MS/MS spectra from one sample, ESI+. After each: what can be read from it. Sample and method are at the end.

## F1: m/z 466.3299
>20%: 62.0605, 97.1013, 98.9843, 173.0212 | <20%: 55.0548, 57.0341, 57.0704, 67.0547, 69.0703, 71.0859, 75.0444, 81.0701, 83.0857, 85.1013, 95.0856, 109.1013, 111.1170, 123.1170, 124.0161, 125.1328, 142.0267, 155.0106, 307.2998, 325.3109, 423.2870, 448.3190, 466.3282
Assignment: C23H49NO6P+; most likely C23H48NO6P as [M+H]+. No structure assigned. Elutes at 668 s.
Annotated peaks: 55.0548: C4H7+ | 57.0704: C4H9+ | 62.0605: C2H8NO+ | 69.0703: C5H9+ | 71.0859: C5H11+ | 75.0444: C3H7O2+ | 81.0701: C6H9+ | 83.0857: C6H11+ | 85.1013: C6H13+ | 95.0856: C7H11+ | 97.1013: C7H13+ | 98.9843: H4O4P+ | 109.1013: C8H13+ | 111.1170: C8H15+ | 124.0161: C2H7NO3P+ | 125.1328: C9H17+ | 142.0267: C2H9NO4P+ | 155.0106: C3H8O5P+ | 173.0212: C3H10O6P+ | 423.2870: C21H44O6P+ | 448.3190: C23H47NO5P+ | 466.3282: precursor

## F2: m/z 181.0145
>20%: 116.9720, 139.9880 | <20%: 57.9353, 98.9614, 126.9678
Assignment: Reads as inorganic or metal-containing ion. Elutes at 673 s.

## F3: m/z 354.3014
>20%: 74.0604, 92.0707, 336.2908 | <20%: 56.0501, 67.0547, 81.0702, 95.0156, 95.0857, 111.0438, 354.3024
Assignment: Probably FA 18:2 amide of serinol, C21H39NO3, as [M+H]+. Elutes at 674 s.
Annotated peaks: 67.0547: C5H7+ | 74.0604: C3H8NO+ | 81.0702: C6H9+ | 92.0707: C3H10NO2+ | 95.0857: C7H11+ | 336.2908: C21H38NO2+ | 354.3024: precursor

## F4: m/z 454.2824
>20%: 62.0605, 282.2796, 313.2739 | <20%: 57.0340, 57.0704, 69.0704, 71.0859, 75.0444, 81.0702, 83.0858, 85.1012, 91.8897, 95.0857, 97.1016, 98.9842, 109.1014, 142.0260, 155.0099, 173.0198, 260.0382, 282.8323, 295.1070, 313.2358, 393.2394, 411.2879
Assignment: Small ions: 85.1012 C6H13+, 75.0444 C3H7O2+, 71.0859 C5H11+, 62.0605 C2H8NO+, 57.0704 C4H9+, 57.0340 C3H5O+. No confident formula. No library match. Elutes at 674 s.

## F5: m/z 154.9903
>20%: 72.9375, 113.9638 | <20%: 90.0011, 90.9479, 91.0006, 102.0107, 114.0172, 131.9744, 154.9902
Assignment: Reads as inorganic or metal-containing ion. Elutes at 676 s.

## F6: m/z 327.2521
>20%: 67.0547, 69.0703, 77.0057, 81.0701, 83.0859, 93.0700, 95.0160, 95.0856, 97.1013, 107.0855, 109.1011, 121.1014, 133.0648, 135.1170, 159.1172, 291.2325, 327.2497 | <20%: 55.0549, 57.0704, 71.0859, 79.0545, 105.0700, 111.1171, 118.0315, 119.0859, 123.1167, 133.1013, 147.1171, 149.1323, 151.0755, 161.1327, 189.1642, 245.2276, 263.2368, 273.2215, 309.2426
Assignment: Precursor loses 3 H2O to 273.2215, CH2O2 + H2O to 263.2368. Small ions: 149.1323 C11H17+, 135.1170 C10H15+, 123.1167 C9H15+, 121.1014 C9H13+, 119.0859 C9H11+, 111.1171 C8H15+, 109.1011 C8H13+, 107.0855 C8H11+, 105.0700 C8H9+, 97.1013 C7H13+, 95.0856 C7H11+, 93.0700 C7H9+, 83.0859 C6H11+, 81.0701 C6H9+, 79.0545 C6H7+, 71.0859 C5H11+, 69.0703 C5H9+, 67.0547 C5H7+, 57.0704 C4H9+, 55.0549 C4H7+. No confident formula. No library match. Elutes at 676 s.

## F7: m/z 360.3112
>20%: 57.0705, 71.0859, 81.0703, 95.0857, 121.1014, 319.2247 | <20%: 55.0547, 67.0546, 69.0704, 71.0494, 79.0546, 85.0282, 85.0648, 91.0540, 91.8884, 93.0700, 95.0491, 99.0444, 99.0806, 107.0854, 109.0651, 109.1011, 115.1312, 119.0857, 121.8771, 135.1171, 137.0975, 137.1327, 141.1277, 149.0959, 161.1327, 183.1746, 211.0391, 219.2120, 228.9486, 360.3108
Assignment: Tentative composition C20H42NO4+. Another ion of the same compound would help confirm this. Elutes at 677 s.
Annotated peaks: 55.0547: C4H7+ | 57.0705: C4H9+ | 67.0546: C5H7+ | 69.0704: C5H9+ | 71.0494: C4H7O+ | 71.0859: C5H11+ | 79.0546: C6H7+ | 81.0703: C6H9+ | 85.0282: C4H5O2+ | 85.0648: C5H9O+ | 91.0540: C7H7+ | 93.0700: C7H9+ | 95.0491: C6H7O+ | 95.0857: C7H11+ | 99.0444: C5H7O2+ | 99.0806: C6H11O+ | 107.0854: C8H11+ | 109.0651: C7H9O+ | 109.1011: C8H13+ | 119.0857: C9H11+ | 121.1014: C9H13+ | 135.1171: C10H15+ | 137.1327: C10H17+ | 141.1277: C9H17O+ | 149.0959: C10H13O+ | 161.1327: C12H17+ | 183.1746: C12H23O+ | 360.3108: precursor

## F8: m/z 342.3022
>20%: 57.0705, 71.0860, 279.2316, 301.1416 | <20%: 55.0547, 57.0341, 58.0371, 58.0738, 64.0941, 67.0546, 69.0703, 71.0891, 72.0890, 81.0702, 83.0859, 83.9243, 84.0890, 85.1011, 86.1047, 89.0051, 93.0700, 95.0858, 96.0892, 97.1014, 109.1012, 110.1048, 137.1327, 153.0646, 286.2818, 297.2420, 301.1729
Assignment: Small ions: 109.1012 C8H13+, 97.1014 C7H13+, 95.0858 C7H11+, 85.1011 C6H13+, 83.0859 C6H11+, 81.0702 C6H9+, 71.0860 C5H11+, 67.0546 C5H7+, 57.0705 C4H9+, 57.0341 C3H5O+, 55.0547 C4H7+. No confident formula. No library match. Elutes at 678 s.

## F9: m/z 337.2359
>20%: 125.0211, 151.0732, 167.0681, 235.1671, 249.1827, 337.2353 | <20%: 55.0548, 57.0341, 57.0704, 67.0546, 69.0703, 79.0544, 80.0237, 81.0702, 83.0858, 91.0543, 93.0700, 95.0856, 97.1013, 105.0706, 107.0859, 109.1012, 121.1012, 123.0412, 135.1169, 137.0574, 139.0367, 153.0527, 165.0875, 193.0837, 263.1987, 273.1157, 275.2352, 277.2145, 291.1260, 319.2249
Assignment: Precursor loses H2O to 319.2249. Small ions: 135.1169 C10H15+, 121.1012 C9H13+, 109.1012 C8H13+, 107.0859 C8H11+, 97.1013 C7H13+, 95.0856 C7H11+, 93.0700 C7H9+, 91.0543 C7H7+, 83.0858 C6H11+, 81.0702 C6H9+, 79.0544 C6H7+, 69.0703 C5H9+, 67.0546 C5H7+, 57.0704 C4H9+, 57.0341 C3H5O+, 55.0548 C4H7+. Tentative formulas, best first: C18H34NaO4+, score 0.08. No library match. Elutes at 678 s.

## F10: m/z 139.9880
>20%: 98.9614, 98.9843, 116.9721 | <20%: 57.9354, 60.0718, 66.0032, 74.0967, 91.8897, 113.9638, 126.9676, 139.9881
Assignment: Reads as inorganic or metal-containing ion. Elutes at 678 s.

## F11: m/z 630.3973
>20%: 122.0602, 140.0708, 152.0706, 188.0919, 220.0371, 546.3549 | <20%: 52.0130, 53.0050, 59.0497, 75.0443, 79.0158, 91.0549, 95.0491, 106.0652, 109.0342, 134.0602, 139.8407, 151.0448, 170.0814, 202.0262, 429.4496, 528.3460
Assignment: Small ions: 170.0814 C8H12NO3+, 152.0706 C8H10NO2+, 140.0708 C7H10NO2+, 122.0602 C7H8NO+, 106.0652 C7H8N+, 95.0491 C6H7O+, 91.0549 C7H7+, 75.0443 C3H7O2+, 59.0497 C3H7O+. Tentative formulas, best first: C29H61NO11P+, score 0.21. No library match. Elutes at 679 s.

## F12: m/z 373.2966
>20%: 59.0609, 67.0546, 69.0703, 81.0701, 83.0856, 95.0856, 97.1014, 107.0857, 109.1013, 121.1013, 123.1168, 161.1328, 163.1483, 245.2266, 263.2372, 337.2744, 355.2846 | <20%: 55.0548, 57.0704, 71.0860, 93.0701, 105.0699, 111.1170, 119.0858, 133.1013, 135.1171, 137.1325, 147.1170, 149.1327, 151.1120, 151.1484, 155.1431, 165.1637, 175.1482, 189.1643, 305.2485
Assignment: A weak lead: MG 18:1;O, C21H40O5, [M+H]+. Elutes at 679 s.
Annotated peaks: 55.0548: C4H7+ | 57.0704: C4H9+ | 67.0546: C5H7+ | 69.0703: C5H9+ | 71.0860: C5H11+ | 81.0701: C6H9+ | 83.0856: C6H11+ | 93.0701: C7H9+ | 95.0856: C7H11+ | 97.1014: C7H13+ | 105.0699: C8H9+ | 107.0857: C8H11+ | 109.1013: C8H13+ | 111.1170: C8H15+ | 119.0858: C9H11+ | 121.1013: C9H13+ | 123.1168: C9H15+ | 133.1013: C10H13+ | 135.1171: C10H15+ | 137.1325: C10H17+ | 147.1170: C11H15+ | 149.1327: C11H17+ | 151.1120: C10H15O+ | 151.1484: C11H19+ | 155.1431: C10H19O+ | 161.1328: C12H17+ | 163.1483: C12H19+ | 165.1637: C12H21+ | 175.1482: C13H19+ | 189.1643: C14H21+ | 245.2266: C18H29+ | 263.2372: C18H31O+ | 305.2485: C20H33O2+ | 337.2744: C21H37O3+ | 355.2846: C21H39O4+

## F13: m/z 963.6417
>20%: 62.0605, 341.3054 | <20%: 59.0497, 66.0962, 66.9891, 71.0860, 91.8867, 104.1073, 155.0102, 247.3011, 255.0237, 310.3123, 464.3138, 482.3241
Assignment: Tentative composition C46H97N2O14P2+. Likely class: Glycerophospholipids. Elutes at 683 s.
Annotated peaks: 59.0497: C3H7O+ | 62.0605: C2H8NO+ | 71.0860: C5H11+ | 104.1073: C5H14NO+ | 155.0102: C3H8O5P+ | 341.3054: C21H41O3+ | 464.3138: C23H47NO6P+ | 482.3241: C23H49NO7P+

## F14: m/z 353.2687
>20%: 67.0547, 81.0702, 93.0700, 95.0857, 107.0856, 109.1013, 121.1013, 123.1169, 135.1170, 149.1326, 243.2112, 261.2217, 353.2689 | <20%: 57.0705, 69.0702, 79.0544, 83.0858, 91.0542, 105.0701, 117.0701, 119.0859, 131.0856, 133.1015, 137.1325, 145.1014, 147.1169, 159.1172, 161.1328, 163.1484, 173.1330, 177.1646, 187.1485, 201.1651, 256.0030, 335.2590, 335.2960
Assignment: A weak lead: MG 18:3, C21H36O4, [M+H]+. Elutes at 686 s.
Annotated peaks: 57.0705: C4H9+ | 67.0547: C5H7+ | 69.0702: C5H9+ | 79.0544: C6H7+ | 81.0702: C6H9+ | 83.0858: C6H11+ | 91.0542: C7H7+ | 93.0700: C7H9+ | 95.0857: C7H11+ | 105.0701: C8H9+ | 107.0856: C8H11+ | 109.1013: C8H13+ | 119.0859: C9H11+ | 121.1013: C9H13+ | 123.1169: C9H15+ | 131.0856: C10H11+ | 133.1015: C10H13+ | 135.1170: C10H15+ | 137.1325: C10H17+ | 145.1014: C11H13+ | 147.1169: C11H15+ | 149.1326: C11H17+ | 159.1172: C12H15+ | 161.1328: C12H17+ | 163.1484: C12H19+ | 173.1330: C13H17+ | 177.1646: C13H21+ | 187.1485: C14H19+ | 243.2112: C18H27+ | 261.2217: C18H29O+ | 335.2590: C21H35O3+ | 353.2689: precursor

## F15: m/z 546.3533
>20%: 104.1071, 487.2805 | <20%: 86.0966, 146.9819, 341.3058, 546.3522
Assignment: C26H54NNaO7P+; most likely C26H54NO7P as [M+Na]+. No structure assigned. Elutes at 686 s.
Annotated peaks: 86.0966: C5H12N+ | 104.1071: C5H14NO+ | 146.9819: C2H5NaO4P+ | 341.3058: C21H41O3+ | 487.2805: C23H45NaO7P+ | 546.3522: precursor

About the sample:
Acquired on: Q Exactive
This injection: extract: methanol-water 1:1; method: reverse phase C18, positive ESI, Q Exactive; material: Mayonnaise
Study: Burger ingredients common human diet
Accession: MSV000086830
